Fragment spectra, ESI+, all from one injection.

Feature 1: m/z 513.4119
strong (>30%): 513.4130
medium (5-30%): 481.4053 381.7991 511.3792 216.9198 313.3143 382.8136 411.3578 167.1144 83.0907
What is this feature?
Composition C28H58NaO6+; not identified further. This ion alone may not settle the call. Retention 524 s.

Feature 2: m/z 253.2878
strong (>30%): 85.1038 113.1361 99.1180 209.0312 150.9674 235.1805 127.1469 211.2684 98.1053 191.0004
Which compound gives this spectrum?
Tentative composition C18H37+. Much of the strong signal is not assigned to this ion. Retention 524 s.

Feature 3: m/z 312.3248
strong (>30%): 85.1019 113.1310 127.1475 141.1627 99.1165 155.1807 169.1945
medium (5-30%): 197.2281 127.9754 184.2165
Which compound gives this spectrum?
Tentative composition C20H42NO+. A better scan would help confirm this. Retention 525 s.

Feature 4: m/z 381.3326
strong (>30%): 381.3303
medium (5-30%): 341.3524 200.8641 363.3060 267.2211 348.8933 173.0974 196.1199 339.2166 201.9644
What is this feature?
Composition C22H46NaO3+; not identified further. This ion alone may not settle the call. Retention 528 s.

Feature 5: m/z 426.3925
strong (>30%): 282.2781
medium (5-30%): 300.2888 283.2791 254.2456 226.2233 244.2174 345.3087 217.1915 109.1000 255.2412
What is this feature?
Ion C26H52NO3+, likely [M+H]+ of C26H51NO3; structure open. Estimated probability 0.74. Retention 532 s.
Assigned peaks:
- m/z 300.2888 C18H38NO2+ (C8H14O lost)
- m/z 282.2781 C18H36NO+ (C8H16O2 lost)
- m/z 254.2456 C16H32NO+ (C10H20O2 lost)
- m/z 109.1000 C8H13+

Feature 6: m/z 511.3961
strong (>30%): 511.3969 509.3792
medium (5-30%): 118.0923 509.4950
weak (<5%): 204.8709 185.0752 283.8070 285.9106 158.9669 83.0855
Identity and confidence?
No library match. No formula scored well. Low-mass fragments fit 83.0855 C6H11+. Retention 535 s.

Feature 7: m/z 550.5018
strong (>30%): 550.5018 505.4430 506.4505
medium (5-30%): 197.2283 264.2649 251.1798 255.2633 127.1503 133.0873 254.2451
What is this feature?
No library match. No formula scored well. Neutral losses: C2H7N to 505.4430. Retention 535 s.

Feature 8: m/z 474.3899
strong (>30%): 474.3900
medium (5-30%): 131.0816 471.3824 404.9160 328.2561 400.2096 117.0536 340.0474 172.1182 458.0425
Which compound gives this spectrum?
Tentative composition C28H53NNaO3+. This ion alone may not settle the call. Retention 537 s.

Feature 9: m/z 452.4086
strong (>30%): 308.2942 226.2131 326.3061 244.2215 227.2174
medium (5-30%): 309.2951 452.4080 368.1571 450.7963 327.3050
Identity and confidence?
Tentative composition C28H54NO3+. Retention 538 s.

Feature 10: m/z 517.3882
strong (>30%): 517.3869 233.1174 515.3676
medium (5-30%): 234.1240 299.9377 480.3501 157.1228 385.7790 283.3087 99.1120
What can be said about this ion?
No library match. No formula scored well. Low-mass fragments fit 157.1228 C9H17O2+. Retention 539 s.

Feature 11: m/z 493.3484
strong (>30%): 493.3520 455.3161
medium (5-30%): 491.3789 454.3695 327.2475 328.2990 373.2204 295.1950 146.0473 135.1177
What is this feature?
Tentative composition C27H50NaO6+. Retention 540 s.

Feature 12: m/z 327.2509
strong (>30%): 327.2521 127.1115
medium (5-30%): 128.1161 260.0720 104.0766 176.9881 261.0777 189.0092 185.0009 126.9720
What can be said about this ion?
Tentative composition C19H35O4+. A better scan would help confirm this. Much of the strong signal is not assigned to this ion. Retention 543 s.

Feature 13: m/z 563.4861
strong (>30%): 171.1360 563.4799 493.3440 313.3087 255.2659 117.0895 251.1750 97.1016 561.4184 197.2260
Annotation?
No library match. No formula scored well. Low-mass fragments fit 97.1016 C7H13+. Retention 543 s.

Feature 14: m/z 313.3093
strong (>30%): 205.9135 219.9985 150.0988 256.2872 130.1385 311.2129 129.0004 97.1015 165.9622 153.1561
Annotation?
Tentative composition C20H41O2+. Much of the strong signal is not assigned to this ion. Retention 549 s.

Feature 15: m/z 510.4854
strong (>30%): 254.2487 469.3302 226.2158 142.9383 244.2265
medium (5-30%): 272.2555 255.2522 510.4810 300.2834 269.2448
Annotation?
Tentative composition C32H64NO3+. Much of the strong signal is not assigned to this ion. Retention 550 s.

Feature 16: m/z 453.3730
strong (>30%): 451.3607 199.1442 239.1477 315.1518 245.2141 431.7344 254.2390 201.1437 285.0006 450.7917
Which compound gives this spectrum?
Tentative composition C31H49O2+. A better scan would help confirm this. Much of the strong signal is not assigned to this ion. Retention 551 s.

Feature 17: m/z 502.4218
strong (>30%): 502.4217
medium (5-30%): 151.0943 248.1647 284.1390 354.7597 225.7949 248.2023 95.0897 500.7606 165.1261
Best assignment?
Tentative composition C30H57NNaO3+. This ion alone may not settle the call. Retention 567 s.

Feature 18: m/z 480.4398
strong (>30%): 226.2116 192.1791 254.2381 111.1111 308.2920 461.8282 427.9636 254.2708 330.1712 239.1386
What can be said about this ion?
Tentative composition C30H58NO3+. Much of the strong signal is not assigned to this ion. Retention 567 s.

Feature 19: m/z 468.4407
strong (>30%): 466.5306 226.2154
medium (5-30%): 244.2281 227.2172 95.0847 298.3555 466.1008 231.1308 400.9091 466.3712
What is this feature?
Tentative composition C29H58NO3+. Much of the strong signal is not assigned to this ion. Retention 575 s.

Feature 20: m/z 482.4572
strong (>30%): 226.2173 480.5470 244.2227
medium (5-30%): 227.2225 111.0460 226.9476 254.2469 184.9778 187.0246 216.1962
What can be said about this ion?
Composition C30H60NO3+; not identified further. A better scan would help confirm this. Much of the strong signal is not assigned to this ion. Retention 594 s.

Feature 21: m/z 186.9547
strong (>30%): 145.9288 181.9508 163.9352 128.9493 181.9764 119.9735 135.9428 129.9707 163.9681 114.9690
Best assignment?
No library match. No formula scored well. Retention 601 s.

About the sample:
Organism: Homo sapiens
Mass spectrometer: maXis
Clinical group: healthy
Material: skin swab, pinky finger
Method: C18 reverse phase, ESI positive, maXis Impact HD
Extract: ethanol-water (1:1)
Data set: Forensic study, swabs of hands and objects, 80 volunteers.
